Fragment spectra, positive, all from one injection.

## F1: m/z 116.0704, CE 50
70.0651 100 C4H8N+ (CH2O2 lost)
72.0808 14 C4H10N+ (CO2 lost)
98.0965 5
116.0709 26 C5H10NO2+ (precursor)
Interpretation: Likely formula C5H9NO2 ([M+H]+, ion C5H10NO2+). Class: Carboxylic acids and derivatives. Confidence 0.83. Observed at 840 s.
Candidates for C5H9NO2 [M+H]+, with the chance of each: Proline, O=C(O)C1CCCN1, p=37% | Allylglycine, C=CCC(N)C(=O)O, p=3% | not listed, p=60%

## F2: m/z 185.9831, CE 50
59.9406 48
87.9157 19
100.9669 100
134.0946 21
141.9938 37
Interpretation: Reads as inorganic or metal-containing ion. Confidence 0.65. Observed at 840 s.

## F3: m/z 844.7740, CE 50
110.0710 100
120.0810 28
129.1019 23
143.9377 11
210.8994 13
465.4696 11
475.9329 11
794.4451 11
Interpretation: Fragments with one fitting formula: 129.1019 C6H13N2O+, 120.0810 C8H10N+, 110.0710 C5H8N3+. Possible markers: 120.0810 (phenylalanine immonium), 110.0710 (histidine immonium). The spectrum may be mixed. Observed at 839 s.

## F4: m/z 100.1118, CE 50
55.0544 22 C4H7+ (C2H7N lost)
75.1040 6
100.1118 100 C6H14N+ (precursor)
Interpretation: Composition C6H14N+; not identified further. A better scan would help confirm this. Confidence 0.98. The spectrum may be mixed. Observed at 839 s.

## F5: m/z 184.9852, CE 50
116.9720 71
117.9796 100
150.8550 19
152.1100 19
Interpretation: Reads as inorganic or metal-containing ion. Confidence 0.65. Observed at 840 s.

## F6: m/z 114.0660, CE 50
43.0179 6 C2H3O+ (C2H5N3 lost)
44.0494 97 C2H6N+ (C2H2N2O lost)
72.0809 12
86.0601 7
86.0713 9 C3H8N3+ (CO lost)
114.0664 100 C4H8N3O+ (precursor)
Interpretation: [M+H]+ of C4H7N3O, probably Creatinine, CN1CC(=O)NC1=N. Class: Carboxylic acids and derivatives. Confidence 0.87. Observed at 840 s.
Candidates for C4H7N3O [M+H]+, with the chance of each: Creatinine, CN1CC(=O)NC1=N, p=87% | not listed, p=13%

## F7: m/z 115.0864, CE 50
44.0495 7 C2H6N+ (C3H5NO lost)
55.0542 25 C4H7+ (CH4N2O lost)
70.0650 63 C4H8N+ (CH3NO lost)
72.0807 100 C4H10N+ (HNCO lost)
98.0969 5
110.9629 4
115.0864 20 C5H11N2O+ (precursor)
Interpretation: Likely formula C5H10N2O ([M+H]+, ion C5H11N2O+). Confidence 0.90. The spectrum may be mixed. Observed at 840 s.

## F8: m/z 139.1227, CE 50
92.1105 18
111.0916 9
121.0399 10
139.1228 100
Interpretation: Composition C8H15N2+; not identified further. A better scan would help confirm this. Observed at 839 s.

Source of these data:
Sample origin: Homo sapiens (uninfected)
Instrument: Thermo Orbitrap Exploris 240
Health: uninfected
Time: 12 h
Material: red blood cells
Dose: 41 µM
Run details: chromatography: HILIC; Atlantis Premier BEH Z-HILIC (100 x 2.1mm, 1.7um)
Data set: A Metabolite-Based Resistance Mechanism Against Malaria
